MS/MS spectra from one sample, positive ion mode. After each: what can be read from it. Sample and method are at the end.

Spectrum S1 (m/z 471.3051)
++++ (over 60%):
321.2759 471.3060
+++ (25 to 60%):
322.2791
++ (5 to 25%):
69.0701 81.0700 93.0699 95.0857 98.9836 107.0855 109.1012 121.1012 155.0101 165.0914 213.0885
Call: Tentative composition C22H48O8P+. The call may need more than this one scan. Retention time: 5.5 min.

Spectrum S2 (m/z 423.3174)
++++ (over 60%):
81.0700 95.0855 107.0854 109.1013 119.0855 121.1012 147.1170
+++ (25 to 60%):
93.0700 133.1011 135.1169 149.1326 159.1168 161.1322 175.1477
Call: Low-mass fragments fit 109.1013 C8H13+, 107.0854 C8H11+, 95.0855 C7H11+. Formula: undetermined. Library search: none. Retention time: 5.5 min.

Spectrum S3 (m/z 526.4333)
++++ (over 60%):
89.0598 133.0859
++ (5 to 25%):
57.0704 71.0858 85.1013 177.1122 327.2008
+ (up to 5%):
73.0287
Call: [M+NH4]+ of C27H56O8; a weak lead is CCCCCCCCCCCCCOCCOCCOCCOCCOCCOCCOCCO or something close to it. Class: Organooxygen compounds. Estimated probability 0.69. Retention time: 5.5 min.
Candidates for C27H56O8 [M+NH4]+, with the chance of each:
  CCCCCCCCCCCCCOCCOCCOCCOCCOCCOCCOCCO, p=69%
  CC(C)CCCCCCCCCCOCCOCCOCCOCCOCCOCCOCCO, p=4%
  other, p=27%

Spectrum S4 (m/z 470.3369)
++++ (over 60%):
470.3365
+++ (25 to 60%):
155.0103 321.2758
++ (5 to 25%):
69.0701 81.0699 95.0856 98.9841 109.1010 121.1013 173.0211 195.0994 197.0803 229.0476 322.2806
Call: Low-mass fragments fit 109.1010 C8H13+, 95.0856 C7H11+, 81.0699 C6H9+. Formula: undetermined. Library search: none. Retention time: 5.6 min.

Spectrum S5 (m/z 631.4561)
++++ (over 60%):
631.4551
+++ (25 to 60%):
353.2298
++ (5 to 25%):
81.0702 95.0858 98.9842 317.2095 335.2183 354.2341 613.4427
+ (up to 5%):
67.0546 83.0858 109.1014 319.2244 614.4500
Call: Precursor loses H2O to 613.4427. Tentative composition C36H64NaO7+. This scan alone may not settle the call. Estimated probability 0.74. Retention time: 5.5 min.

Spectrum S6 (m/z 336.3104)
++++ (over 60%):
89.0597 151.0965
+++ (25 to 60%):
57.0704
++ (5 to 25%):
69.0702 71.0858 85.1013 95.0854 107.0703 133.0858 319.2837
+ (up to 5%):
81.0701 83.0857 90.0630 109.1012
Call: Precursor loses NH3 to 319.2837. [M+NH4]+ of C18H38O4; probably Triethylene Glycol Monododecyl Ether, CCCCCCCCCCCCOCCOCCOCCO or a near isomer. Class: Organooxygen compounds. Estimated probability 0.79. Retention time: 5.5 min.
Candidates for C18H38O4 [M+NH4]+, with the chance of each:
  Triethylene Glycol Monododecyl Ether, CCCCCCCCCCCCOCCOCCOCCO, p=79%
  2-[2-[2-(10-methylundecoxy)ethoxy]ethoxy]ethanol, CC(C)CCCCCCCCCOCCOCCOCCO, p=3%
  other, p=18%

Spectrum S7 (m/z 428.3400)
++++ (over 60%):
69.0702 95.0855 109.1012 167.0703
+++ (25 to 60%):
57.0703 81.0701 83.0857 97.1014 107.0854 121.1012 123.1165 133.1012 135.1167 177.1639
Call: Tentative composition C24H46NO5+. Retention time: 5.5 min.

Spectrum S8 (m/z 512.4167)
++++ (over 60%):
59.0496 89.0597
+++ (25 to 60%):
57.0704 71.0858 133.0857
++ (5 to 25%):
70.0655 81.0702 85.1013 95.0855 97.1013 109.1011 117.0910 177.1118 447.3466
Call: Likely formula C26H54O8 ([M+NH4]+, ion C26H58NO8+). Class: Organooxygen compounds. Estimated probability 0.75. Retention time: 5.5 min.
Candidates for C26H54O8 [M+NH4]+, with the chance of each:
  Dodecylheptaglycol, CCCCCCCCCCCCOCCOCCOCCOCCOCCOCCOCCO, p=47%
  CCCCCCCCCCC(C)OCCOCCOCCOCCOCCOCCOCCO (in silico), p=3%
  other, p=50%

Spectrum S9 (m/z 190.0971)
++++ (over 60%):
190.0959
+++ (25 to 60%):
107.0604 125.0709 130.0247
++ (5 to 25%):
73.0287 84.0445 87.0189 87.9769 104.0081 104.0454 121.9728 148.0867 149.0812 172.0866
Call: Precursor loses H2O to 172.0866, C2H2O to 148.0867. Tentative composition C10H12N3O+. This scan alone may not settle the call. Retention time: 5.6 min.

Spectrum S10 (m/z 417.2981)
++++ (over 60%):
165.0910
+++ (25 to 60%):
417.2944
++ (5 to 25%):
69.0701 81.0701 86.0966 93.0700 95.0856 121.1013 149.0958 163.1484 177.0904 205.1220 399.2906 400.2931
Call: Low-mass fragments fit 95.0856 C7H11+, 93.0700 C7H9+, 81.0701 C6H9+. Tentative formulas, best first: C21H41N2O6+ (score 0.10, explains 94%). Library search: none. Retention time: 5.6 min.

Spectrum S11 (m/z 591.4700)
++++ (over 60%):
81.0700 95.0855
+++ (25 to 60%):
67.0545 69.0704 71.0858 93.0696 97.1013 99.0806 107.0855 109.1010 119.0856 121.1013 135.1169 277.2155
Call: Low-mass fragments fit 95.0855 C7H11+, 81.0700 C6H9+, 71.0858 C5H11+. Tentative formulas, best first: C33H68O6P+ (score 0.13, explains 100%); C35H63N2O5+ (score 0.10, explains 100%). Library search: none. Retention time: 5.5 min.

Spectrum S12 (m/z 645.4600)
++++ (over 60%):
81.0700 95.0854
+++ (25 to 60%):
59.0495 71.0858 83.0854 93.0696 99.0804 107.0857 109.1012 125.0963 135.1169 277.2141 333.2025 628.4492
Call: Low-mass fragments fit 109.1012 C8H13+, 95.0854 C7H11+, 81.0700 C6H9+. Formula: undetermined. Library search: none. Retention time: 5.6 min.

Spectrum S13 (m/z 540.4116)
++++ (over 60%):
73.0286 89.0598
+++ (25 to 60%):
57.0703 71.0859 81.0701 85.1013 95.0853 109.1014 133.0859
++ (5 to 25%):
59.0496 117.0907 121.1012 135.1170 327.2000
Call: Main product ions: 133.0859 C6H13O3+, 89.0598 C4H9O2+, 73.0286 C3H5O2+. Likely formula C27H54O9 ([M+NH4]+, ion C27H58NO9+). Estimated probability 0.79. Retention time: 5.6 min.
Candidates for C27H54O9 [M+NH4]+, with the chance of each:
  CCCCCCCCCCCCC(=O)OCCOCCOCCOCCOCCOCCOCCO (in silico), p=12%
  other, p=88%

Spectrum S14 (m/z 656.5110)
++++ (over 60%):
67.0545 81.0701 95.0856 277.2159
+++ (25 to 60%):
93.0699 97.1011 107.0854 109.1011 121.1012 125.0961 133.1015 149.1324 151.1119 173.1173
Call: Likely formula C37H66O8 ([M+NH4]+, ion C37H70NO8+). This scan alone may not settle the call. Estimated probability 0.71. Retention time: 5.6 min.

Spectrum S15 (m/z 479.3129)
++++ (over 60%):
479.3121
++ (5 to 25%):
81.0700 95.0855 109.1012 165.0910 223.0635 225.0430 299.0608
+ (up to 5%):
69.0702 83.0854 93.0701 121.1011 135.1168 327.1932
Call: Low-mass fragments fit 109.1012 C8H13+, 95.0855 C7H11+, 81.0700 C6H9+. Formula: undetermined. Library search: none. Retention time: 5.5 min.

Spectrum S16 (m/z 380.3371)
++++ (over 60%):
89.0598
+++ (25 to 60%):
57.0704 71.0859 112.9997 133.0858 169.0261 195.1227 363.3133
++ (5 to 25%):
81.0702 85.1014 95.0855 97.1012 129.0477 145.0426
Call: [M+NH4]+ of C20H42O5; probably 3,6,9,12-Tetraoxatetracosan-1-ol, CCCCCCCCCCCCOCCOCCOCCOCCO or a near isomer. Class: Organooxygen compounds. This scan alone may not settle the call. Estimated probability 0.76. Retention time: 5.5 min.
Candidates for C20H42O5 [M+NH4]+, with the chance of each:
  3,6,9,12-Tetraoxatetracosan-1-ol, CCCCCCCCCCCCOCCOCCOCCOCCO, p=76%
  2-[2-[2-[2-(3-methylundecoxy)ethoxy]ethoxy]ethoxy]ethanol, CCCCCCCCC(C)CCOCCOCCOCCOCCO, p=5%
  other, p=19%

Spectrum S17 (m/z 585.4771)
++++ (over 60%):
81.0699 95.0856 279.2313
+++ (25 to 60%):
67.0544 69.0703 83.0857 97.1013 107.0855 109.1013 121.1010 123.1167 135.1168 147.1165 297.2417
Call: Low-mass fragments fit 109.1013 C8H13+, 95.0856 C7H11+, 81.0699 C6H9+. Formula: undetermined. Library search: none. Retention time: 5.4 min.

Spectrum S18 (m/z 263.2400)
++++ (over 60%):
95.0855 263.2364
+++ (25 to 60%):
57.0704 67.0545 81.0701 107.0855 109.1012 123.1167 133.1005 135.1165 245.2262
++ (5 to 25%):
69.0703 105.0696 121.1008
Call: Low-mass fragments fit 57.0704 C4H9+. Formula: undetermined. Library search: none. Retention time: 5.5 min.

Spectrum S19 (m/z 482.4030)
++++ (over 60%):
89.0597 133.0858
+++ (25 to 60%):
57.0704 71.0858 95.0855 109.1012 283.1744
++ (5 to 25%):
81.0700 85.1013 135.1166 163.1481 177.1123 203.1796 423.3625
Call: Likely formula C25H52O7 ([M+NH4]+, ion C25H56NO7+). Class: Organooxygen compounds. This scan alone may not settle the call. Estimated probability 0.92. Retention time: 5.5 min.
Candidates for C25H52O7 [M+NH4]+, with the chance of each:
  CCCCCCCCCCCCCOCCOCCOCCOCCOCCOCCO, p=30%
  CC(C)CCCCCCCCCCOCCOCCOCCOCCOCCOCCO, p=11%
  other, p=59%

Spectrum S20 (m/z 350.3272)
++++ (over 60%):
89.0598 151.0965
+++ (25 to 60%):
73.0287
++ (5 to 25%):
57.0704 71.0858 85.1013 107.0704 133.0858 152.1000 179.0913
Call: [M+NH4]+ of C19H40O4; a weak lead is 2-[2-(2-tridecoxyethoxy)ethoxy]ethanol, CCCCCCCCCCCCCOCCOCCOCCO or something close to it. Class: Organooxygen compounds. Estimated probability 0.64. Retention time: 5.6 min.
Candidates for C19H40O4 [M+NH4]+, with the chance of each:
  2-[2-(2-tridecoxyethoxy)ethoxy]ethanol, CCCCCCCCCCCCCOCCOCCOCCO, p=64%
  2-[2-[2-(11-methyldodecoxy)ethoxy]ethoxy]ethanol, CC(C)CCCCCCCCCCOCCOCCOCCO, p=3%
  other, p=33%

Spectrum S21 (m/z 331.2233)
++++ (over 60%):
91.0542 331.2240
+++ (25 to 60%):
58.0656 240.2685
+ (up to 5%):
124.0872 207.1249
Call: The ion is C19H32NaO3+. This ion alone may not settle the call. Retention time: 5.6 min.

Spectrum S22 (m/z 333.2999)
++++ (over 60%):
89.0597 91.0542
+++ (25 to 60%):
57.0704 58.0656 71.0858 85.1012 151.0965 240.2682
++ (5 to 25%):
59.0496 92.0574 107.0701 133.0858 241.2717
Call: [M+H]+ of C19H40O4; a weak lead is 2-[2-(2-tridecoxyethoxy)ethoxy]ethanol, CCCCCCCCCCCCCOCCOCCOCCO or something close to it. Class: Organooxygen compounds. Estimated probability 0.56. Retention time: 5.6 min.
Candidates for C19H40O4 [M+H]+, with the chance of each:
  2-[2-(2-tridecoxyethoxy)ethoxy]ethanol, CCCCCCCCCCCCCOCCOCCOCCO, p=56%
  2-[2-[2-(11-methyldodecoxy)ethoxy]ethoxy]ethanol, CC(C)CCCCCCCCCCOCCOCCOCCO, p=6%
  other, p=38%

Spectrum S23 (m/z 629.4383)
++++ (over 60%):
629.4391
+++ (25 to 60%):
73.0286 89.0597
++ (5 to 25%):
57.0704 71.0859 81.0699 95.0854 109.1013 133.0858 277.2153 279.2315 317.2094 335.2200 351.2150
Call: Low-mass fragments fit 95.0854 C7H11+, 89.0597 C4H9O2+, 73.0286 C3H5O2+. Formula: undetermined. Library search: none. Retention time: 5.6 min.

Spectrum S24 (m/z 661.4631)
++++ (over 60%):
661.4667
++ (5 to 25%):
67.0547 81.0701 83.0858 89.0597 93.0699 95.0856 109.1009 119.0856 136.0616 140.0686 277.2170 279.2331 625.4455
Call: Precursor loses 2 H2O to 625.4455. Tentative composition C37H66NaO8+. This ion alone may not settle the call. Estimated probability 0.61. Retention time: 5.5 min.

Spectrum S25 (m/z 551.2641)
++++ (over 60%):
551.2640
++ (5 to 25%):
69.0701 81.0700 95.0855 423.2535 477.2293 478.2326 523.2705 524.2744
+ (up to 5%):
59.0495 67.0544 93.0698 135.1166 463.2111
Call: Precursor loses CO to 523.2705. Tentative composition C30H40NaO8+. This scan alone may not settle the call. Estimated probability 0.55. Retention time: 5.6 min.

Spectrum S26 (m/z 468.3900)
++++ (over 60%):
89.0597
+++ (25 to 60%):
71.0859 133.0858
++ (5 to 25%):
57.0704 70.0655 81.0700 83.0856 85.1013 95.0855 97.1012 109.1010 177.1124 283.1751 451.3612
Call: [M+NH4]+ of C24H50O7; a weak lead is Hexaethylene glycol monododecyl ether, CCCCCCCCCCCCOCCOCCOCCOCCOCCOCCO or something close to it. Class: Organooxygen compounds. Estimated probability 0.55. Retention time: 5.5 min.
Candidates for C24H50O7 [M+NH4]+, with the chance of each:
  Hexaethylene glycol monododecyl ether, CCCCCCCCCCCCOCCOCCOCCOCCOCCOCCO, p=55%
  other, p=45%

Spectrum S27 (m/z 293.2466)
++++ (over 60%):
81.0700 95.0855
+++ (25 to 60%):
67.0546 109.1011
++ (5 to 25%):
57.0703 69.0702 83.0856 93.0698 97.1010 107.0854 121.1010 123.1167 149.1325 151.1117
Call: A weak lead: FA 18:3 methyl ester, C19H32O2, [M+H]+. Estimated probability 0.58. Retention time: 5.5 min.

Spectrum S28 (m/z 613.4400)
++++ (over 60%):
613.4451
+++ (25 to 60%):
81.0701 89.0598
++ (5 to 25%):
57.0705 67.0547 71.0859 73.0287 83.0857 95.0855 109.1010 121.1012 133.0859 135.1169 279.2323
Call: Fragments: 279.2323 C18H31O2+, 109.1010 C8H13+, 95.0855 C7H11+, 81.0701 C6H9+, 73.0287 C3H5O2+, 71.0859 C5H11+. Likely formula C36H62O6 ([M+Na]+, ion C36H62NaO6+). Estimated probability 0.76. Retention time: 5.6 min.

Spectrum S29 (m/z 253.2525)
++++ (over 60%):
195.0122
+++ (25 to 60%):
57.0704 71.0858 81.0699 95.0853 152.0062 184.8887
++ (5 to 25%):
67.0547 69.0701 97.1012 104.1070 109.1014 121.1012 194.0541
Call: The ion is C17H33O+. This scan alone may not settle the call. Retention time: 5.5 min.

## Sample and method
Organism: Mus musculus
Instrument: Q Exactive
Preparation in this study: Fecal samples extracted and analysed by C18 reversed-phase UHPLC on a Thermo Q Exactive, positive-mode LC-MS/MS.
Latitude and longitude as deposited: 42.06 N, 87.67 W
Time: before sleep disruption
Medium: regular chow diet
Material: feces
Treatment: control (no sleep disruption)
Strain: C57BL/6N
Method: C18 RP UHPLC, Q Exactive, positive mode
Data set: ONR MouseStudy
Keywords: Sleep Disruption
